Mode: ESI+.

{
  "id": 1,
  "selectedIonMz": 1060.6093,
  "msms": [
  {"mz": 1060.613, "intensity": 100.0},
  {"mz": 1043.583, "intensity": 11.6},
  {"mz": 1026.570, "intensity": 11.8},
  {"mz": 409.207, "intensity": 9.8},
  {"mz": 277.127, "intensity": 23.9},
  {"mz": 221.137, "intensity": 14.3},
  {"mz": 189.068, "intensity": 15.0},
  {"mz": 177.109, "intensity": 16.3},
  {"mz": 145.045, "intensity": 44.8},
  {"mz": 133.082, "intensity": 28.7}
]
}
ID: Mass differences fit NH3 to 1043.583. tR 4.2 min.

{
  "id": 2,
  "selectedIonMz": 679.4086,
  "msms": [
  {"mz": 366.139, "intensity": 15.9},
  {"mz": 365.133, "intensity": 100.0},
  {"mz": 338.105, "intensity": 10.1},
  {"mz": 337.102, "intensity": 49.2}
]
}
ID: Tentative composition C30H63O16+. This ion alone may not settle the call. tR 3.7 min.

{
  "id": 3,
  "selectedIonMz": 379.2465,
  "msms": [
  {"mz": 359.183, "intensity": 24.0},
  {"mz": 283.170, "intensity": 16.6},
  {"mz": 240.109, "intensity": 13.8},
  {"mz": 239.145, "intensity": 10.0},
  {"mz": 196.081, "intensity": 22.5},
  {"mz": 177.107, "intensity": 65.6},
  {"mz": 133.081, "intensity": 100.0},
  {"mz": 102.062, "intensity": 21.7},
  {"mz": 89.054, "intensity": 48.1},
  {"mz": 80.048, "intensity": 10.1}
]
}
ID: Tentative composition C22H35O5+. Much of the strong signal is not assigned to this ion. tR 3.8 min.

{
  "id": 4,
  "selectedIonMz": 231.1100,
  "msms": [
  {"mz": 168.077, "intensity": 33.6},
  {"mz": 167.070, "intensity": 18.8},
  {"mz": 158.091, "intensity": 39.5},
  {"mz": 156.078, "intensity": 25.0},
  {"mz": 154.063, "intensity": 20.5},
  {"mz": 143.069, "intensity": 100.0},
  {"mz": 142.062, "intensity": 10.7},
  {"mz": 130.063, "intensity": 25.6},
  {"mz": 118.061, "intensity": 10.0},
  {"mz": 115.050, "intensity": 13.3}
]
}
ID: Mass differences fit C2H5NO2 to 156.078. tR 3.0 min.

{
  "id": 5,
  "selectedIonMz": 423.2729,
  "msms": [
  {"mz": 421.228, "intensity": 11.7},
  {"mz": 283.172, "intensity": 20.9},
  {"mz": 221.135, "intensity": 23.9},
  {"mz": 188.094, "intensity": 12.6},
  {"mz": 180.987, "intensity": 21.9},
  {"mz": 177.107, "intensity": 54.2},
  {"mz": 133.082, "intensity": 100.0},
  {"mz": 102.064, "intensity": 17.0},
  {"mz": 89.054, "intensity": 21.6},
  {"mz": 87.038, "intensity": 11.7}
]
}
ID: Tentative composition C24H39O6+. Much of the strong signal is not assigned to this ion. tR 3.7 min.

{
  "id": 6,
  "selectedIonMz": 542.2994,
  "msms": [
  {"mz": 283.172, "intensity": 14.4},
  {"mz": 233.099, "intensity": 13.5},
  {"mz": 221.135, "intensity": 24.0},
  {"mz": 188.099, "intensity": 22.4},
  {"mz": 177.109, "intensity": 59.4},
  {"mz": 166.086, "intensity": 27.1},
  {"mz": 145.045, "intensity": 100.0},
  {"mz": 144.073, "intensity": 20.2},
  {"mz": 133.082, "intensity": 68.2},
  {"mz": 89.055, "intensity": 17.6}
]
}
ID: Unassigned. tR 4.2 min.

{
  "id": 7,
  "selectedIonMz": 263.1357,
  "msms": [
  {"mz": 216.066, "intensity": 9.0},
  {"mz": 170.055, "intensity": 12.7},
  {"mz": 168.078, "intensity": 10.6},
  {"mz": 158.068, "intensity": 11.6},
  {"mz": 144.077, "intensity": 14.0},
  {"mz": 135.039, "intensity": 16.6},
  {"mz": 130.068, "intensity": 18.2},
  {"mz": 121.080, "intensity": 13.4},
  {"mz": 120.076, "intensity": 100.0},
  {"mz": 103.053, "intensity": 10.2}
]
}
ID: No confident match or formula. tR 3.0 min.

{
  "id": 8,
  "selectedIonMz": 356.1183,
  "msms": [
  {"mz": 224.928, "intensity": 5.2},
  {"mz": 224.077, "intensity": 23.1, "annotation": "C8H10N5O3+"},
  {"mz": 207.066, "intensity": 6.2, "annotation": "C12H7N4+"},
  {"mz": 185.132, "intensity": 5.7},
  {"mz": 182.900, "intensity": 5.9},
  {"mz": 179.118, "intensity": 6.3, "annotation": "C10H15N2O+"},
  {"mz": 179.072, "intensity": 11.5},
  {"mz": 178.070, "intensity": 100.0, "annotation": "C6H12NO5+"},
  {"mz": 165.143, "intensity": 4.7},
  {"mz": 85.080, "intensity": 4.8}
]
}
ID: [M+H]+ of C13H17N5O7; best candidate, uncertain: CC(Nc1nc(O)c2ncn(C3OC(CO)C(O)C3O)c2n1)C(=O)O. tR 2.7 min.
Structure candidates for C13H17N5O7 [M+H]+, most likely first: CC(Nc1nc(O)c2ncn(C3OC(CO)C(O)C3O)c2n1)C(=O)O, p=0.50 | something else, p=0.50

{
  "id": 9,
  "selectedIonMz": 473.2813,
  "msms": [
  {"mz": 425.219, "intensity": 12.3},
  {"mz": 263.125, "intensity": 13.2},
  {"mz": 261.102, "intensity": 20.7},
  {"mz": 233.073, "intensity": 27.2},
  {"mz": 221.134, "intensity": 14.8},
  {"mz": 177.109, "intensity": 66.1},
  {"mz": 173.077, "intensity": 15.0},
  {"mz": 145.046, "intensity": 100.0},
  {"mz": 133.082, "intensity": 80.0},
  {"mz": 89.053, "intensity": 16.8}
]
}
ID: Not annotated. tR 4.1 min.

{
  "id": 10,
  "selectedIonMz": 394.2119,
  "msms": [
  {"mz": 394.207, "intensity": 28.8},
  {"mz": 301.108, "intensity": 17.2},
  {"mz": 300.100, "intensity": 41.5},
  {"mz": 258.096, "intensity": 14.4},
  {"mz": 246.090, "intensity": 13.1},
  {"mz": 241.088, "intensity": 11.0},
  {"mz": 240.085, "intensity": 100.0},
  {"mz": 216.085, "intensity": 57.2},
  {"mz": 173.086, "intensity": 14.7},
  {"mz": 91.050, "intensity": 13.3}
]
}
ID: Tentative composition C23H28N3O3+. A better scan would help confirm this. Much of the strong signal is not assigned to this ion. tR 3.2 min.

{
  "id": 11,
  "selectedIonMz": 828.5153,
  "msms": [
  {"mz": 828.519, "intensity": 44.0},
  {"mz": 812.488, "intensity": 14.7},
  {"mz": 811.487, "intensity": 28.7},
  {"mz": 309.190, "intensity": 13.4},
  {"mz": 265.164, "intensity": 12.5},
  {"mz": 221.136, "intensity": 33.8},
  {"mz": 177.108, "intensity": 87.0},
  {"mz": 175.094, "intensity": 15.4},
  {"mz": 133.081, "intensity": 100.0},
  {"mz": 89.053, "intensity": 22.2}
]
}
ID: Tentative composition C36H78NO19+. A better scan would help confirm this. Much of the strong signal is not assigned to this ion. tR 3.7 min.

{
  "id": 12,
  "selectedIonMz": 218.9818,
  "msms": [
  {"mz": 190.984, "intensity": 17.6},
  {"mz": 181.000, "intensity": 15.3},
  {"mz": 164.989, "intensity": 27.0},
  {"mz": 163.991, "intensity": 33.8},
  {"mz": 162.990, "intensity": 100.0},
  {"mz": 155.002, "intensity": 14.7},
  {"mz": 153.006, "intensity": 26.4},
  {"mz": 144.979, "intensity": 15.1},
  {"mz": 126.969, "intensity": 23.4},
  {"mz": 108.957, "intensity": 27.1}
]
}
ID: Tentative composition C7H4N2NaO3S+. The call may need more than this one scan. Much of the strong signal is not assigned to this ion. tR 0.2 min.

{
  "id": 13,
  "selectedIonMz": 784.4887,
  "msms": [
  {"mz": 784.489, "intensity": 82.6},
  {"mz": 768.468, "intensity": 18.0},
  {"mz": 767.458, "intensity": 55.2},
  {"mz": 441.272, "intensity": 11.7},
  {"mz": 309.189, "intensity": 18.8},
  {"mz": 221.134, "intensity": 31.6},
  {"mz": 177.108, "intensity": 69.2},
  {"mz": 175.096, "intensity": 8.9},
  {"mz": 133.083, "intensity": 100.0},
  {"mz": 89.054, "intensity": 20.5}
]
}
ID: Tentative composition C34H74NO18+. A better scan would help confirm this. tR 3.7 min.

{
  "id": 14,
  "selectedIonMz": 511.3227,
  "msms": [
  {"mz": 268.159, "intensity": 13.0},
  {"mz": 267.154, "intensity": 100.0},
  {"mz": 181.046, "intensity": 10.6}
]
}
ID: Unknown. tR 3.6 min.

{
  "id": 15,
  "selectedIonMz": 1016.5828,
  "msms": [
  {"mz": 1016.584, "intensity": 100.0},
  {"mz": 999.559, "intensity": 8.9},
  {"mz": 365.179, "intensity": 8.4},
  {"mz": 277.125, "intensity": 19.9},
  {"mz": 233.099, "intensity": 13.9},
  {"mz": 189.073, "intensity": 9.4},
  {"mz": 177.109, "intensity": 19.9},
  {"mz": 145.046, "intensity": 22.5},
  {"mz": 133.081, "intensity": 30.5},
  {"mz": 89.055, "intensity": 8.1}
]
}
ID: Mass differences fit NH3 to 999.559. tR 4.2 min.

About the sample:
Organism: Homo sapiens
Mass spectrometer: maXis
Study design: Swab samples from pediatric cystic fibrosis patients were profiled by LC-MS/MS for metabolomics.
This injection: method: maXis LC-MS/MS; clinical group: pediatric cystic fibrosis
Project: Pediatric CF samples
Tags: Cystic fibrosis, pediatric
Accession: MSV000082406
